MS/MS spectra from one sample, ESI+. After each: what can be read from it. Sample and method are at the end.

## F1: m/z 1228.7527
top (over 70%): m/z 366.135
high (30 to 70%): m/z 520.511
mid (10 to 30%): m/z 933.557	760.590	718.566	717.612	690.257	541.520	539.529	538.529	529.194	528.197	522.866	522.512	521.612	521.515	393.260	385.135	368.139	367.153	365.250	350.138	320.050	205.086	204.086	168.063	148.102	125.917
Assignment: Best ion formula, uncertain: C60H111N2O23+. The selected precursor is its M+1 isotope peak. Retention 518 s.

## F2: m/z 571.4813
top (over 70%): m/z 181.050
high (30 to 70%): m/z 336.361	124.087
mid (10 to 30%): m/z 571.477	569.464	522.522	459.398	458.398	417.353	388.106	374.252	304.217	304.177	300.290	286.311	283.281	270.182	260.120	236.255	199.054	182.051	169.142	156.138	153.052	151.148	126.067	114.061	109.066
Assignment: Fragments with one fitting formula: 151.148 C11H19+. No confident formula. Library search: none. Retention 624 s.

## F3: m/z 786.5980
top (over 70%): m/z 184.072 [C5H15NO4P+]
mid (10 to 30%): m/z 786.588	511.562	510.566	260.165 [C16H22NO2+]	185.078
low (up to 10%): m/z 784.597	783.569	777.311	526.323	510.616	506.347	469.385 [C28H53O5+]	454.429	403.373	397.157	391.230	385.249 [C21H38O4P+]	369.346	275.180 [C21H23+]	274.219	265.164	258.270	247.157	231.192	186.085	173.082 [C8H13O4+]	164.985
Assignment: Best ion formula, uncertain: C44H85NO8P+. Class: Glycerophospholipids. Retention 624 s.

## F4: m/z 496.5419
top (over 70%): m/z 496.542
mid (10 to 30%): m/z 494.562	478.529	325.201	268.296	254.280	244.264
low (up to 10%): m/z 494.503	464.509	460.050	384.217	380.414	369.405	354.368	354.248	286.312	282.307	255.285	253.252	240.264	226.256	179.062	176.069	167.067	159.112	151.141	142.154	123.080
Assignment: Best ion formula, uncertain: C33H70NO+. A better scan would help confirm this. Retention 647 s.

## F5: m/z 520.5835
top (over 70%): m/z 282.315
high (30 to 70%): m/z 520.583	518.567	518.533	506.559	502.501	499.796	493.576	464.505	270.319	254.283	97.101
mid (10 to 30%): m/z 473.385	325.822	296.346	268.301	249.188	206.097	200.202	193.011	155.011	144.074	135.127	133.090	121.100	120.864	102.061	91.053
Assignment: Fragments with one fitting formula: 121.100 C9H13+, 97.101 C7H13+, 91.053 C7H7+. Often a marker: 91.053 (benzyl or tropylium); isomers are possible. Tentative formulas, best first: C36H74N+ (score 0.41, explains 43%). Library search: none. Retention 754 s.

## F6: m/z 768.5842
top (over 70%): m/z 184.073 [C5H15NO4P+]
mid (10 to 30%): m/z 768.591 [C44H83NO7P+ (precursor)]	711.532 [C41H76O7P+]	164.008
low (up to 10%): m/z 765.514	725.531	712.519	710.511 [C40H73NO7P+]	709.522	708.495	630.550	629.599	629.543	628.547	627.508 [C37H72O5P+]	618.362	565.563	430.351	411.244	393.333	369.332	367.317	327.239	307.214	185.122	184.123	146.981	135.168
Assignment: Best ion formula, uncertain: C44H83NO7P+. A better scan would help confirm this. Retention 523 s.

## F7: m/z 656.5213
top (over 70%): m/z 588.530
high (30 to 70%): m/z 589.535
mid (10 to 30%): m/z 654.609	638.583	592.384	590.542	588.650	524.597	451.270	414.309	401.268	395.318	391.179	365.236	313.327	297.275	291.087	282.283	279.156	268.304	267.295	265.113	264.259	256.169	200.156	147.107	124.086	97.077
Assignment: Fragments with one fitting formula: 124.086 C6H10N3+, 97.077 C5H9N2+. No confident formula. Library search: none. Retention 719 s.

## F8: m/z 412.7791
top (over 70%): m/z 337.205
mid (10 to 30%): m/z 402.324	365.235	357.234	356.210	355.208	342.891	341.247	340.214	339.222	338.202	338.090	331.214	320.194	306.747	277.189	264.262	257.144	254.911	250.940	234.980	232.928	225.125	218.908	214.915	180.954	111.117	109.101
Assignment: Fragments with one fitting formula: 111.117 C8H15+, 109.101 C8H13+. No confident formula. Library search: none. Retention 798 s.

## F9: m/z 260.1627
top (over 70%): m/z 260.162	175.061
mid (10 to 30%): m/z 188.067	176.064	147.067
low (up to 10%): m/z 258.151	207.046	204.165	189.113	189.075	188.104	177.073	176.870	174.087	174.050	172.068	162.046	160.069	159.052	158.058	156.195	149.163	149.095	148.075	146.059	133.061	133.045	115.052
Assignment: No confident formula. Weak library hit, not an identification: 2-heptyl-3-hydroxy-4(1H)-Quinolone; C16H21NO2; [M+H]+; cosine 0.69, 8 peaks. Retention 517 s.

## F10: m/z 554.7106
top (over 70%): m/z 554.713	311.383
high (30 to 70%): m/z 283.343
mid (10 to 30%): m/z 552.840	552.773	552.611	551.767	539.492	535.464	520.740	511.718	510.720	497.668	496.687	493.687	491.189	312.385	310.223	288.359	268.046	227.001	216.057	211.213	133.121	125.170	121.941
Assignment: Losses from the precursor: CO2 to 510.720. Fragments with one fitting formula: 133.121 C7H17O2+. No confident formula. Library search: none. Retention 664 s.

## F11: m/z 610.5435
top (over 70%): m/z 313.272 [C19H37O3+]
high (30 to 70%): m/z 337.272 [C21H37O3+]	282.317 [C19H40N+]
mid (10 to 30%): m/z 608.664	575.500 [C37H67O4+]	521.580	339.293	338.277	314.285 [C22H36N+]	313.073	311.254	310.349 [C21H44N+]	283.318	268.293	257.251	133.085	109.101 [C8H13+]
low (up to 10%): m/z 520.619	264.279	255.298	228.270	195.795	161.115	137.130	124.079	123.114	95.081	83.058
Assignment: Best ion formula, uncertain: C37H72NO5+. Class: Glycerolipids. Retention 702 s.

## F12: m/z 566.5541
top (over 70%): m/z 264.269 [C18H34N+]
mid (10 to 30%): m/z 282.280 [C18H36NO+]	265.271	252.270 [C17H34N+]
low (up to 10%): m/z 548.554	510.558	311.294	300.292	297.288	293.304	292.298	284.295 [C18H38NO+]	283.315	283.284	282.317 [C19H40N+]	266.271	253.270	237.239	236.236 [C16H30N+]
Assignment: Tentatively the lipid Cer 36:1;O2 (C36H71NO3, [M+H]+). Retention 717 s.

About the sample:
Study organism: Pseudomonas aeruginosa group
Instrument: maXis
Sample metadata: material: sputum culture in artificial CF medium; health: cystic fibrosis; setting: pH 5
Project: WinCF pH Experiments
